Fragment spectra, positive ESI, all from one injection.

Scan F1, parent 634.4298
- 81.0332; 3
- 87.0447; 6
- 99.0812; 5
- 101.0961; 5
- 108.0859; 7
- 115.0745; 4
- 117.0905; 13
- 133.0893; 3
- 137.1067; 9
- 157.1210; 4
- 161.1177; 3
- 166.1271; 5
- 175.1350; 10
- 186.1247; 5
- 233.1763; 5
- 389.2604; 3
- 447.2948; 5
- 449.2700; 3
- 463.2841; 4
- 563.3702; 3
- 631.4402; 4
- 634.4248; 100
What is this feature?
Low-mass fragments fit 161.1177 C8H17O3+, 137.1067 C8H13N2+, 101.0961 C6H13O+, 99.0812 C6H11O+, 87.0447 C4H7O2+. RT 516 s.

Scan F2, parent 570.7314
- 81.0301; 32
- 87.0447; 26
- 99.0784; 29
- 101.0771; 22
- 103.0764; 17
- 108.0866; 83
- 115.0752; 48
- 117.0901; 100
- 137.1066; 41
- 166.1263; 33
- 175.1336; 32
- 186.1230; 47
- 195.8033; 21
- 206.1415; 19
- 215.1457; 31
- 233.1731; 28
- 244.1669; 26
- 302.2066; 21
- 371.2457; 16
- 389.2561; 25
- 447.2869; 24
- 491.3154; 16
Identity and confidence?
Low-mass fragments fit 137.1066 C8H13N2+, 115.0752 C6H11O2+, 87.0447 C4H7O2+. RT 516 s.

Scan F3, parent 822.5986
- 87.0439; 15 <C4H7O2+>
- 99.0801; 27 <C6H11O+>
- 101.0959; 24 <C6H13O+>
- 108.0861; 41
- 115.0751; 35 <C6H11O2+>
- 117.0905; 68 <C6H13O2+>
- 137.1064; 31
- 157.1214; 24 <C9H17O2+>
- 166.1281; 27
- 175.1325; 100 <C9H19O3+>
- 195.1498; 24
- 204.1536; 51
- 224.1683; 14
- 233.1743; 84 <C12H25O4+>
- 262.1947; 59
- 291.2169; 39 <C15H31O5+>
- 320.2374; 24 <C23H30N+>
- 349.2571; 22
- 407.3000; 13
- 425.3109; 15
- 483.3545; 11
- 819.6140; 18
Best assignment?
Best ion formula, uncertain: C47H85NO8P+. RT 518 s.

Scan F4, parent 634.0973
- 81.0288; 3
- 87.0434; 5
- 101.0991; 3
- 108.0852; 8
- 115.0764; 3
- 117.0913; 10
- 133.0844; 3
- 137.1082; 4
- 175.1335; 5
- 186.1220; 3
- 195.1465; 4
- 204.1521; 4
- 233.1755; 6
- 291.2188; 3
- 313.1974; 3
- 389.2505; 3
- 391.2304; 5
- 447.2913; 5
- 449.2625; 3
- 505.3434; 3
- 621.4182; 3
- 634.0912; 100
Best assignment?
Low-mass fragments fit 117.0913 C6H13O2+, 87.0434 C4H7O2+. RT 518 s.

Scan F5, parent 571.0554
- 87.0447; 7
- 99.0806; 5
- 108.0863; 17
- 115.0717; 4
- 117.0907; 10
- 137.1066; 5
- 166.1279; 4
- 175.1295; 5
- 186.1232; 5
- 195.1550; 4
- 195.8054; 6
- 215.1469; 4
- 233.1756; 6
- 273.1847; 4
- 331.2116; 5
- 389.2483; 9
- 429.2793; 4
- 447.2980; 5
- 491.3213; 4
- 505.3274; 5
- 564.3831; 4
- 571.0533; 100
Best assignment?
Low-mass fragments fit 137.1066 C8H13N2+, 99.0806 C6H11O+, 87.0447 C4H7O2+. RT 518 s.

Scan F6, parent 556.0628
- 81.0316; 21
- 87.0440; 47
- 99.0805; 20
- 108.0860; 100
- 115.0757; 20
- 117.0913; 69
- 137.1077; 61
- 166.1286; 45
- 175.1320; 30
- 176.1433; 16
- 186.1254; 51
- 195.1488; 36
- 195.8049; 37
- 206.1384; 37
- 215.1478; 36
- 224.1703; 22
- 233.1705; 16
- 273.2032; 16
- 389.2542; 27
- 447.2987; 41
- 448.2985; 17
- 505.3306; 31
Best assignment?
Low-mass fragments fit 137.1077 C8H13N2+, 117.0913 C6H13O2+, 115.0757 C6H11O2+, 99.0805 C6H11O+, 87.0440 C4H7O2+. RT 518 s.

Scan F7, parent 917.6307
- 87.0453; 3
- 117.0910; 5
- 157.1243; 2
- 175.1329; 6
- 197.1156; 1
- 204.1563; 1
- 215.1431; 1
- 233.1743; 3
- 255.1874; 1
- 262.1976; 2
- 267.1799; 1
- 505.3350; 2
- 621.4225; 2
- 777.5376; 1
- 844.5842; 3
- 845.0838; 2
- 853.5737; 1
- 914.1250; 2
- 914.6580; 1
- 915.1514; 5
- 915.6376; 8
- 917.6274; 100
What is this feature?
Low-mass fragments fit 117.0910 C6H13O2+. RT 519 s.

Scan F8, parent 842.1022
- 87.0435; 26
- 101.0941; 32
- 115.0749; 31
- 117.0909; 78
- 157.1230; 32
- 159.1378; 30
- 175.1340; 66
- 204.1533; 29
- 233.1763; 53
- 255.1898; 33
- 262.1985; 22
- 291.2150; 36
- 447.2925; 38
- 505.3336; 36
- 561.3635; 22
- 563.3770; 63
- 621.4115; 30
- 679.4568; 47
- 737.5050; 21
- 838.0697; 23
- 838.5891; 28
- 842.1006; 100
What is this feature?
Low-mass fragments fit 159.1378 C9H19O2+, 157.1230 C9H17O2+, 117.0909 C6H13O2+, 87.0435 C4H7O2+. RT 519 s.

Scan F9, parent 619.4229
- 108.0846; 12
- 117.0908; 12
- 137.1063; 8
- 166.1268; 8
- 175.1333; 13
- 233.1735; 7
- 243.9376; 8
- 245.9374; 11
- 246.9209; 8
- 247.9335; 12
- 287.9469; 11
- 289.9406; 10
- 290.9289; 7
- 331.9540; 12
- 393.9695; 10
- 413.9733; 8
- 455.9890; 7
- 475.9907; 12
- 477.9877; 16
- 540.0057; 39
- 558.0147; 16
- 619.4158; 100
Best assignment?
Low-mass fragments fit 117.0908 C6H13O2+. RT 519 s.

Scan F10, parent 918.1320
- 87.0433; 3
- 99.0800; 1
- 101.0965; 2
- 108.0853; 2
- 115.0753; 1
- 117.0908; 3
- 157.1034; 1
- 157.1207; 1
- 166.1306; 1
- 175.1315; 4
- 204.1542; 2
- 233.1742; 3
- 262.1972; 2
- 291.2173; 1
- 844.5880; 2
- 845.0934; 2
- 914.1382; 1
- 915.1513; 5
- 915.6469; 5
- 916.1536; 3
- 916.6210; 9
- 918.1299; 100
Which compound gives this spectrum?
Low-mass fragments fit 115.0753 C6H11O2+, 101.0965 C6H13O+, 87.0433 C4H7O2+. RT 520 s.

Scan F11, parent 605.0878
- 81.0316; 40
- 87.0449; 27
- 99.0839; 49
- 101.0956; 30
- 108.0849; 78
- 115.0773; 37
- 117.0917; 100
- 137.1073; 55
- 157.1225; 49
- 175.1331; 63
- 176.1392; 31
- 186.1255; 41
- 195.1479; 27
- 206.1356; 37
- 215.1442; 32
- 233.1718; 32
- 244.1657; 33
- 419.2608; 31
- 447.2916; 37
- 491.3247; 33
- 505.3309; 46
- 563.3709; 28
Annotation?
Low-mass fragments fit 157.1225 C9H17O2+, 137.1073 C8H13N2+, 117.0917 C6H13O2+. RT 520 s.

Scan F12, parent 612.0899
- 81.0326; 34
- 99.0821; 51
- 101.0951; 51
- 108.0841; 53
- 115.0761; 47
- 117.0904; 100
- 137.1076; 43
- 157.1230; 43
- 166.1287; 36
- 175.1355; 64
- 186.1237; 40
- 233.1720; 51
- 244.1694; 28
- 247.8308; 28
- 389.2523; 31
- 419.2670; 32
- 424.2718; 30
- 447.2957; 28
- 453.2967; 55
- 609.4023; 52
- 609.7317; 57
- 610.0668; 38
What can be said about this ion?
Low-mass fragments fit 157.1230 C9H17O2+, 137.1076 C8H13N2+. RT 521 s.

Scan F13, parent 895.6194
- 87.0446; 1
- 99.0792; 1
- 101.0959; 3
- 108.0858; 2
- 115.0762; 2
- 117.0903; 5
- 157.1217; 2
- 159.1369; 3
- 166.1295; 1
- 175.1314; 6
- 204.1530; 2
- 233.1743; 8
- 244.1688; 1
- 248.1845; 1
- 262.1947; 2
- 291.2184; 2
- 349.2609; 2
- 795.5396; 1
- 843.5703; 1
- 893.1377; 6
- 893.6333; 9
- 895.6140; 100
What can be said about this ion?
Low-mass fragments fit 101.0959 C6H13O+, 87.0446 C4H7O2+. RT 521 s.

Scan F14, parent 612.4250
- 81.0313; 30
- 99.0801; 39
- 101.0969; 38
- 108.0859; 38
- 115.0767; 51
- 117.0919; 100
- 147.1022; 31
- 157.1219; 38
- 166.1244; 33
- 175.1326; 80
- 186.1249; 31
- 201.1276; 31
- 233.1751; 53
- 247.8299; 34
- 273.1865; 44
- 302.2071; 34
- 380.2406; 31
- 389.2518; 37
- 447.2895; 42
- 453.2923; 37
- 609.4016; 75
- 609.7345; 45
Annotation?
Low-mass fragments fit 147.1022 C7H15O3+. RT 522 s.

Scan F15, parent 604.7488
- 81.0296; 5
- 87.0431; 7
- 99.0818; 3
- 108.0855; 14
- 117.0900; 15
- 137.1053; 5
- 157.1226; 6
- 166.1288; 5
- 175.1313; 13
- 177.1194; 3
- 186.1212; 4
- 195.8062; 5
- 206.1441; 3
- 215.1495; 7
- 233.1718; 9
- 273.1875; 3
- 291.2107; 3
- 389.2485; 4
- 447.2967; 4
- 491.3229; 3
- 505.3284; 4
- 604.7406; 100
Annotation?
Low-mass fragments fit 157.1226 C9H17O2+. RT 522 s.

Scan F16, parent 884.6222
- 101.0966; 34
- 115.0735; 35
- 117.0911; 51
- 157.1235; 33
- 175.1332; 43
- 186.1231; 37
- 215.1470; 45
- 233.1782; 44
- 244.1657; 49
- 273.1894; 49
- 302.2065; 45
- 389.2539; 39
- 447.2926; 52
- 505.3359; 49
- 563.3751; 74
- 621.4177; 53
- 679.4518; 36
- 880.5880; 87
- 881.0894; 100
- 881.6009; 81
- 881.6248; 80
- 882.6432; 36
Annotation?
Low-mass fragments fit 117.0911 C6H13O2+, 101.0966 C6H13O+. RT 522 s.

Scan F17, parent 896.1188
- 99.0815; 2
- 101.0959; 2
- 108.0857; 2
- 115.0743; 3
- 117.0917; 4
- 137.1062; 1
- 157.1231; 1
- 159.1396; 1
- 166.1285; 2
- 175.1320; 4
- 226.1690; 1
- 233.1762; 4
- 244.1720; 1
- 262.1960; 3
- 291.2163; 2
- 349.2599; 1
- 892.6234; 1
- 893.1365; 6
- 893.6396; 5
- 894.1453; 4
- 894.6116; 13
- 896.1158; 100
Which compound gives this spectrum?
Low-mass fragments fit 117.0917 C6H13O2+, 101.0959 C6H13O+. RT 523 s.

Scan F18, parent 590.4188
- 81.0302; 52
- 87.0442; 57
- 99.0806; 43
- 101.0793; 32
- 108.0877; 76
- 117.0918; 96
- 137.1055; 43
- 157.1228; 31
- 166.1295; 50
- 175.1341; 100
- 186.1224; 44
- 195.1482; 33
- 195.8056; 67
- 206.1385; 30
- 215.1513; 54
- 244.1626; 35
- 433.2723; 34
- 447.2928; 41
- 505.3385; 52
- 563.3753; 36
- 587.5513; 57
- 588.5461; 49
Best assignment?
Low-mass fragments fit 157.1228 C9H17O2+, 99.0806 C6H11O+, 87.0442 C4H7O2+. RT 523 s.

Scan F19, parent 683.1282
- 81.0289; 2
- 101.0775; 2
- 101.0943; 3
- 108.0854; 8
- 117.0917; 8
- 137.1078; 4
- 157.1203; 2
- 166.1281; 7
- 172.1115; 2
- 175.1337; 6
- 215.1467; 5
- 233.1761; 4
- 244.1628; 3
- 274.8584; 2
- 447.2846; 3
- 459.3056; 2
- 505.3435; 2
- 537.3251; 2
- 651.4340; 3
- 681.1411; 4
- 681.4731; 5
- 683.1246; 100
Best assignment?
Low-mass fragments fit 172.1115 C12H14N+, 137.1078 C8H13N2+. RT 523 s.

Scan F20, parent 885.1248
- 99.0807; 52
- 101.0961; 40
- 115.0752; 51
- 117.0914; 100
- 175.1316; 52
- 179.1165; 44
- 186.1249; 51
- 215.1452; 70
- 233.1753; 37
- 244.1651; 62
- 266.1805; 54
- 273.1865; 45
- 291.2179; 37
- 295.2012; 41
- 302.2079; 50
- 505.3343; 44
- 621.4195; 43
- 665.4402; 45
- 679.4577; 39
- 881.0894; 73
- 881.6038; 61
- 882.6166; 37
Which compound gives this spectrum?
Low-mass fragments fit 117.0914 C6H13O2+, 115.0752 C6H11O2+, 101.0961 C6H13O+, 99.0807 C6H11O+. RT 524 s.

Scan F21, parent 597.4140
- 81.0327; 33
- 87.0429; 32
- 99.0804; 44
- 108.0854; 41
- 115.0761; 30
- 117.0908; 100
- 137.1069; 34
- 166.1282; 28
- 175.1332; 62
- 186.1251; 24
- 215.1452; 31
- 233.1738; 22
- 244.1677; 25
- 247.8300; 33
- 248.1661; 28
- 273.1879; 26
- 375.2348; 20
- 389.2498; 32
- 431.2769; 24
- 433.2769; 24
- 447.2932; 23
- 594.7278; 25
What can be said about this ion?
Low-mass fragments fit 137.1069 C8H13N2+, 117.0908 C6H13O2+, 99.0804 C6H11O+. RT 524 s.

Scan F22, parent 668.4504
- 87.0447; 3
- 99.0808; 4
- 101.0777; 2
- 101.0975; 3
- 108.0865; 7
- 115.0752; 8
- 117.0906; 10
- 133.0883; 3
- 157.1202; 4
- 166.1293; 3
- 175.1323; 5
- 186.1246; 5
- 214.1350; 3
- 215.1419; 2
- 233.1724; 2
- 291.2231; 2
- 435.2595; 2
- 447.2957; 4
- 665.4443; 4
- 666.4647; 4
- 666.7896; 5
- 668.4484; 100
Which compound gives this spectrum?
Low-mass fragments fit 115.0752 C6H11O2+, 99.0808 C6H11O+, 87.0447 C4H7O2+. RT 525 s.
